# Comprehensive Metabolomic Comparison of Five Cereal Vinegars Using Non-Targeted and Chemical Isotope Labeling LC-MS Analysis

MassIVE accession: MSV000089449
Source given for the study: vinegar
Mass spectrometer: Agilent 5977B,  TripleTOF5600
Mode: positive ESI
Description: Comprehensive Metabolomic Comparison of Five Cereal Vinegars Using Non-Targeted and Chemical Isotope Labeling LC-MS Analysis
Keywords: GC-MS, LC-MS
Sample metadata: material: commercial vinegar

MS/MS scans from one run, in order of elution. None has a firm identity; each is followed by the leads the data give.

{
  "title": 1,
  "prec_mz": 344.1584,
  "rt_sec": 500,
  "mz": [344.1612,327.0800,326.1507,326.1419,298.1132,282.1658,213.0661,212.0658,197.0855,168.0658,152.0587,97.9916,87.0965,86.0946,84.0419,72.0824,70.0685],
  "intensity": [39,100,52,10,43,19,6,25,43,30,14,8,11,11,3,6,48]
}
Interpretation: Composition C16H23N3NaO4+; not identified further. This ion alone may not settle the call.

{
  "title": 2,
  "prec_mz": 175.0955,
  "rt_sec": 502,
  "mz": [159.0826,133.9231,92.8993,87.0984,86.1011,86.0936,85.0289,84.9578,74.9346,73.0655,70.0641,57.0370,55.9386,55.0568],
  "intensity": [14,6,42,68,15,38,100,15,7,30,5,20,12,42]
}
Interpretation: Low-mass fragments fit 85.0289 C4H5O2+, 73.0655 C4H9O+.

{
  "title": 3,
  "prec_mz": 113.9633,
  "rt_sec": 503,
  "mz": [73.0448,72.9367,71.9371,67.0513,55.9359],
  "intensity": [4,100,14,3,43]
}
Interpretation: Reads as inorganic or metal-containing ion. Confidence 0.80.

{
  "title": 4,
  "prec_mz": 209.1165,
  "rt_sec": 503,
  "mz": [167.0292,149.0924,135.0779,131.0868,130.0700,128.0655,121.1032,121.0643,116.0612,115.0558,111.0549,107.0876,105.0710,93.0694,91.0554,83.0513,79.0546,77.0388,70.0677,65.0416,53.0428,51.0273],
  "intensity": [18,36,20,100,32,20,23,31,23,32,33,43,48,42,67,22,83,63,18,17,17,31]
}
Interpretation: Ranked ion formulas (unconfirmed): C12H17O3+ (score 0.65, explains 49%). If C12H17O3+: peaks explained: 131.0868 C10H11+, 121.0643 C8H9O+, 105.0710 C8H9+, 93.0694 C7H9+, 91.0554 C7H7+, 79.0546 C6H7+, 77.0388 C6H5+. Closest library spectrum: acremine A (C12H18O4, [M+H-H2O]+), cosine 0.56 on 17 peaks; too weak to name it.

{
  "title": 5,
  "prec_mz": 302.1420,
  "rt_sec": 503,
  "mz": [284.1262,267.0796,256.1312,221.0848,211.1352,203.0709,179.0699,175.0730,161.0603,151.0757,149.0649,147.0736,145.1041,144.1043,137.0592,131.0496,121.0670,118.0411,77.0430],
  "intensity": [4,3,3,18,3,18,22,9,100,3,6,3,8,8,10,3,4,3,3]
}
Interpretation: Ranked ion formulas (unconfirmed): C14H24NO4S+ (score 0.32, explains 57%).

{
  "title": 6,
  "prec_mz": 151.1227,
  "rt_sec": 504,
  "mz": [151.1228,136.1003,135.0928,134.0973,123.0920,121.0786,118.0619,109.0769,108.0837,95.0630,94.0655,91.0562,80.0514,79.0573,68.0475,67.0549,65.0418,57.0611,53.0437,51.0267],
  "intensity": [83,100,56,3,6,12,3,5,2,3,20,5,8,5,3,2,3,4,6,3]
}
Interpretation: [M+H]+ of C9H14N2; best candidate, uncertain: 2-ethyl-3,5,6-trimethylpyrazine, CCc1nc(C)c(C)nc1C. Class: Diazines. Confidence 0.57.
Fragment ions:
  m/z 94.0655 C6H8N+ loss of C3H7N
  m/z 109.0769 C6H9N2+ loss of C3H6
  m/z 123.0920 C7H11N2+ loss of C2H4
  m/z 135.0928 C8H11N2+ loss of CH4
  m/z 136.1003 C8H12N2+•
  m/z 151.1228 precursor
Possible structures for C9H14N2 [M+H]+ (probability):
  2-ethyl-3,5,6-trimethylpyrazine, CCc1nc(C)c(C)nc1C: 57%
  Diethylmethyl pyrazine, CCc1ncc(C)nc1CC: 6%
  something else: 37%

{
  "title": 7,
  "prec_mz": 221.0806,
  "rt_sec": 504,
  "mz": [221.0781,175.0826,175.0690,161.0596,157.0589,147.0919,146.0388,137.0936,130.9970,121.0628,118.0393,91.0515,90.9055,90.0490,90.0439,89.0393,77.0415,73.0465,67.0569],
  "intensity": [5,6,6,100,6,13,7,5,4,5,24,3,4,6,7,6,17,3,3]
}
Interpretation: Ion C12H13O4+, likely [M+H]+ of C12H12O4; structure open. Confidence 0.78.
Fragment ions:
  m/z 89.0393 C7H5+
  m/z 161.0596 C10H9O2+ loss of C2H4O2

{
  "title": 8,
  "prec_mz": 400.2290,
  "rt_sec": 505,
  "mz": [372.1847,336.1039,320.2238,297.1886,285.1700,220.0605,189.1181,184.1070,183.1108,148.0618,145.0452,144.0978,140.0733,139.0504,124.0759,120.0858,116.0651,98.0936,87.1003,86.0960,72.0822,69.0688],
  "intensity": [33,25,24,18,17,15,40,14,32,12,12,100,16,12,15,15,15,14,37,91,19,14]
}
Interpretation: Best ion formula, uncertain: C18H31N4O6+. What was isolated is the M+1 isotope of that ion.
